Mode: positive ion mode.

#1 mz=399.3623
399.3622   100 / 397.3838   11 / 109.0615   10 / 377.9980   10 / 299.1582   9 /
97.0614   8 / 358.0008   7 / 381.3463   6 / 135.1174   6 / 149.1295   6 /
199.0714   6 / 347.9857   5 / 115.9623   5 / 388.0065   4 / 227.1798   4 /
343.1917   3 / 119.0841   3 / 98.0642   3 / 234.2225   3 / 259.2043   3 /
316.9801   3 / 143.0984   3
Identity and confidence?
Ion formula probably C28H47O+. Observed at 7.0 min.

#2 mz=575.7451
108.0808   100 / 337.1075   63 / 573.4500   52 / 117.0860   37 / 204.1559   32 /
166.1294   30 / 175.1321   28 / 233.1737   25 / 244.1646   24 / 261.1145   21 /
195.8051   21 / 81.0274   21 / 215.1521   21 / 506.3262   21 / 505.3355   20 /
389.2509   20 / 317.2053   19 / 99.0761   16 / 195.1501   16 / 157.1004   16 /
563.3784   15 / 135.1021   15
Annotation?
By mass alone: 108.0808 C7H10N+. Observed at 6.8 min.

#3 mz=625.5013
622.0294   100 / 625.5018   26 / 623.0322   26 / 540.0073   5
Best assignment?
Ion formula probably C35H70NaO7+. Another ion of the same compound would help confirm this. Some main peaks are unassigned, so the spectrum may be mixed. Observed at 6.9 min.

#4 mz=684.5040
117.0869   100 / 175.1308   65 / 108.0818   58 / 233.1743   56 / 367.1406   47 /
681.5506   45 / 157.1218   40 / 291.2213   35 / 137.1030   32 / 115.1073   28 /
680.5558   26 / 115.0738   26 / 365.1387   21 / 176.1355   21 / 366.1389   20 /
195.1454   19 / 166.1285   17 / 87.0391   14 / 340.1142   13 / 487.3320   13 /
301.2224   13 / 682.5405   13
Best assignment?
By mass alone: 108.0818 C7H10N+. Observed at 6.8 min.

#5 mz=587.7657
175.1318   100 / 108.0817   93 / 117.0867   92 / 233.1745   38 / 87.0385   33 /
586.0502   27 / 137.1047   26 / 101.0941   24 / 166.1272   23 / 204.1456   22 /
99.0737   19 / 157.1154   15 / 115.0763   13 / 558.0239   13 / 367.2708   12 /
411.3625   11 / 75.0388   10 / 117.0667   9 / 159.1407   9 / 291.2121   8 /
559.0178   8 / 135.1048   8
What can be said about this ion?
By mass alone: 115.0763 C6H11O2+, 108.0817 C7H10N+. Observed at 6.9 min.

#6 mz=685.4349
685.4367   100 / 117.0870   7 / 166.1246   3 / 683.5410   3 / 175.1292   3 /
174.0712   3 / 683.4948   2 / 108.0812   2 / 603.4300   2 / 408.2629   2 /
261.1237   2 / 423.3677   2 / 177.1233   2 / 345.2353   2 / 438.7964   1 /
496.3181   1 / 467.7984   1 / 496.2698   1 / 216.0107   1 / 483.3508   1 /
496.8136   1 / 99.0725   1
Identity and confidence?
The ion is C42H63NaO4P+. Another ion of the same compound would help confirm this. Observed at 6.4 min.

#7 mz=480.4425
226.2158   100 (C14H28NO+) / 244.2277   57 (C14H30NO2+) / 245.2310   14 / 227.2191   13 / 254.2484   9 (C16H32NO+) /
272.2541   6 / 397.3237   6 / 461.3294   3 / 337.1054   3 / 339.1472   3 /
173.0096   3 / 279.1387   3 / 150.0669   2 / 155.1033   2 / 177.1025   2 /
440.9911   2 / 181.0524   2 / 221.1117   2 / 226.2614   2 / 135.1087   2 /
398.3214   2 / 139.1070   2
What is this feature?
Tentatively the lipid Cer 30:1;O3 (C30H59NO4, [M+H-H2O]+). A better scan would help confirm this. (p = 0.58). Observed at 6.6 min.

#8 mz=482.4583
226.2157   100 (C14H28NO+) / 244.2273   50 (C14H30NO2+) / 254.2504   13 / 245.2325   12 / 227.2175   8 /
272.2630   8 / 282.2841   5 / 482.4551   5 (C30H60NO3+ precursor) / 226.1854   4 / 255.2507   4 /
465.4104   3 / 330.2249   3 / 185.0348   3 / 283.1979   3 / 186.0820   2 /
293.2152   2 / 407.3454   2 / 322.0811   2 / 369.1680   2 / 303.1415   2 /
217.0916   2 / 243.1572   2
What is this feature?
C30H60NO3+; most likely C30H59NO3 as [M+H]+. No structure assigned. Likely class: Fatty Acyls. A better scan would help confirm this. (p = 0.89). Observed at 7.0 min.

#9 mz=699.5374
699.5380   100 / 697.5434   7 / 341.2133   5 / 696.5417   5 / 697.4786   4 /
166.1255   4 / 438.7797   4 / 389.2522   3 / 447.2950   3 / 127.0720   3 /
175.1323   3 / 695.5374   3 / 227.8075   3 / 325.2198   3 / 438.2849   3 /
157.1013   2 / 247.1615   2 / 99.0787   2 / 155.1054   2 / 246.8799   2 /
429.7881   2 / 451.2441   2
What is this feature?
No confident match or formula. Observed at 6.6 min.

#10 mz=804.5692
244.1664   100 / 215.1448   92 / 186.1221   89 (C8H16N3O2+) / 117.0871   77 / 273.1851   77 (C18H25O2+) /
175.1310   73 (C9H19O3+) / 302.2079   48 / 800.5330   45 / 115.0715   45 / 801.0350   44 /
331.2256   44 / 389.2555   44 / 505.3371   43 / 447.2961   42 / 233.1743   42 /
679.4590   41 / 157.1183   39 / 563.3770   34 (C28H56N2O7P+) / 737.4997   33 (C44H70N2O5P+) / 621.4180   33 /
185.1134   33 / 214.1383   32
Annotation?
Ion formula probably C45H79N3O7P+. Another ion of the same compound would help confirm this. (p = 0.56). Observed at 6.4 min.

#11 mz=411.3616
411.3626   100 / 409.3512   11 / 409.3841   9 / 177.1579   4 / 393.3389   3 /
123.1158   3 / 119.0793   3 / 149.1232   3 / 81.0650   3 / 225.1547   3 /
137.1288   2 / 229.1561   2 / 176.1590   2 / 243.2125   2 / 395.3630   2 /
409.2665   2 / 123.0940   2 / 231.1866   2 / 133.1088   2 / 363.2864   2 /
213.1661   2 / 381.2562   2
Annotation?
Ion formula probably C29H47O+. A better scan would help confirm this. Observed at 6.6 min.

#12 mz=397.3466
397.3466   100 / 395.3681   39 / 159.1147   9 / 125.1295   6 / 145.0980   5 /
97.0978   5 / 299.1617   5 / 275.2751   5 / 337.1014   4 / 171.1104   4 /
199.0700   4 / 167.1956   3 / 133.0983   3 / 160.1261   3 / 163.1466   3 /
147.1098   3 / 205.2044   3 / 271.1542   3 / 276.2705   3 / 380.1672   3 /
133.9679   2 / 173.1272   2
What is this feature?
The ion is C28H45O+. A better scan would help confirm this. Observed at 6.9 min.

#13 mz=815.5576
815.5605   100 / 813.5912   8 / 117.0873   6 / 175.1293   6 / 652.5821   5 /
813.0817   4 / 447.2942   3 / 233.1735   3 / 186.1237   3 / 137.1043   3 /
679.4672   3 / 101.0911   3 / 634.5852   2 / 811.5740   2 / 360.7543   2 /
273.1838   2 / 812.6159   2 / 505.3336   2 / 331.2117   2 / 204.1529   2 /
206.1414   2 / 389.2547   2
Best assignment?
The ion is C46H81NaO8P+. Another ion of the same compound would help confirm this. Observed at 6.3 min.

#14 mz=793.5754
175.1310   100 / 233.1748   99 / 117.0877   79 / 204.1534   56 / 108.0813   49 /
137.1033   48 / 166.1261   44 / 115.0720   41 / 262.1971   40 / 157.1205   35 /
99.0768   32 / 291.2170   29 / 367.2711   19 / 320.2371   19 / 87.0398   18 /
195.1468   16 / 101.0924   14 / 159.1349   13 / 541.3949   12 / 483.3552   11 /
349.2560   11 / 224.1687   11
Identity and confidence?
Ion formula probably C46H82O8P+. Another ion of the same compound would help confirm this. Some main peaks are unassigned, so the spectrum may be mixed. Observed at 6.4 min.

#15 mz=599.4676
411.3631   100 (C29H47O+) / 412.3654   26 / 413.3669   7 / 317.1693   5 / 597.4432   5 /
597.4655   4 / 365.1389   3 / 411.4169   2
What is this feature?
C38H63O5+; most likely C38H62O5 as [M+H]+. No structure assigned. (p = 0.73). Observed at 6.6 min.
Structure candidates for C38H62O5 [M+H]+, most likely first: 15% CCC(CCC(C)C1CCC2C3C(=O)C=C4CC(OC(=O)CCCCCCCC(=O)O)CCC4(C)C3CCC12C)C(C)C (in silico); 85% something else

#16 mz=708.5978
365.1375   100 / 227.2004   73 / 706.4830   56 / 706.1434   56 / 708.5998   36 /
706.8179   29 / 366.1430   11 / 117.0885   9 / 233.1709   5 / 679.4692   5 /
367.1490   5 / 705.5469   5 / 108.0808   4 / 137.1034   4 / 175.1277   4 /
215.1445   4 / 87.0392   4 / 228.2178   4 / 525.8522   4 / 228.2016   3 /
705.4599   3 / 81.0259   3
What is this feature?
Ion formula probably C39H82NO9+. Observed at 6.8 min.

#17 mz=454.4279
226.2163   100 (C14H28NO+) / 244.2243   66 (C14H30NO2+) / 227.2198   23 / 254.2451   13 (C16H32NO+) / 149.0577   9 /
439.3485   8 / 454.4339   8 / 402.9998   6 / 123.1112   5 / 163.2001   5 /
216.1580   5 (C11H22NO3+) / 395.3730   5 / 452.3839   5 / 216.1930   5 (C12H26NO2+) / 217.2049   5 /
390.4263   5 / 272.2597   4 (C16H34NO2+) / 281.2083   4 / 137.1217   4 / 137.0970   4 (C9H13O+) /
198.1896   4 / 226.8930   4
What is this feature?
Ion formula probably C28H56NO3+. A better scan would help confirm this. (p = 0.83). Observed at 6.5 min.

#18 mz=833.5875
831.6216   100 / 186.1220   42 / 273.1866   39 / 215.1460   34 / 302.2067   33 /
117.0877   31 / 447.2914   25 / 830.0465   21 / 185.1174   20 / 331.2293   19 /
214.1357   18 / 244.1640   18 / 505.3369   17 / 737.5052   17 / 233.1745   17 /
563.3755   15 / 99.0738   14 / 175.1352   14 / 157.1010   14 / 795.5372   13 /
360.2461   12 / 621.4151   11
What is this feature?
Ion formula probably C48H83NO8P+. What was isolated is the M+1 isotope of that ion. Observed at 6.5 min.

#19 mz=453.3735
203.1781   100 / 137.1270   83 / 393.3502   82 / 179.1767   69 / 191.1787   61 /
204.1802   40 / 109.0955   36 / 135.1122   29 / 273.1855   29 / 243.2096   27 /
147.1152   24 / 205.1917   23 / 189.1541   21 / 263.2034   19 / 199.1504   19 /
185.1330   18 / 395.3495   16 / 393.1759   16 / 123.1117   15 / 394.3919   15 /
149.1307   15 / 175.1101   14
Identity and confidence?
The ion is C31H49O2+. Observed at 6.4 min.

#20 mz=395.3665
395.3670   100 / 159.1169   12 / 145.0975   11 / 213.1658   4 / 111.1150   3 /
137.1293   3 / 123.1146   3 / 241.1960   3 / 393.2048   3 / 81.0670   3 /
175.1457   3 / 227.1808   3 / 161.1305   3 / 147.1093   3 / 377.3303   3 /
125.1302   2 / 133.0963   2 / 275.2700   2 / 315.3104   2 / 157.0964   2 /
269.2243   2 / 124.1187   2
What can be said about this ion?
Ion formula probably C29H47+. Observed at 6.5 min.

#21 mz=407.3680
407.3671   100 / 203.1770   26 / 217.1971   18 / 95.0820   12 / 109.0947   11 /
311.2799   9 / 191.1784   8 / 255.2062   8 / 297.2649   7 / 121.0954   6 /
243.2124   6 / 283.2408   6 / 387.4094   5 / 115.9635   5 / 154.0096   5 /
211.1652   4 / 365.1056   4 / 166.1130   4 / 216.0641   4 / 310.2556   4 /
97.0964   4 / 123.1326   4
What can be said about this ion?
The ion is C30H47+. A better scan would help confirm this. Observed at 6.4 min.

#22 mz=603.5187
227.2001   100 (C14H27O2+) / 228.2007   18 / 261.1363   11 / 601.4916   8 / 117.0876   6 /
174.0675   6 / 496.3256   5 / 409.2592   5 / 467.8075   4 / 203.0891   4 (C9H15O5+) /
307.0870   4 / 505.3343   4 / 175.1291   4 / 319.1925   4 / 213.1194   4 /
365.1430   4 / 351.2214   4 / 447.3021   3 / 262.1186   3 / 232.1150   3 /
273.1844   3 / 438.7871   3
What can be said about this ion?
Tentatively CCCCCCCCCCCCCOCCOCCOCCOCCOCCOC(=O)CCCCCCCCCCC or a related isomer (C35H70O7, [M+H]+). A better scan would help confirm this. (p = 0.51). Observed at 7.0 min.
Structure candidates for C35H70O7 [M+H]+, most likely first: 51% CCCCCCCCCCCCCOCCOCCOCCOCCOCCOC(=O)CCCCCCCCCCC; 49% something else

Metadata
Species: Homo sapiens
MS platform: maXis
Material: skin
Clinical group: healthy
Project: DrugMetabolism
Repository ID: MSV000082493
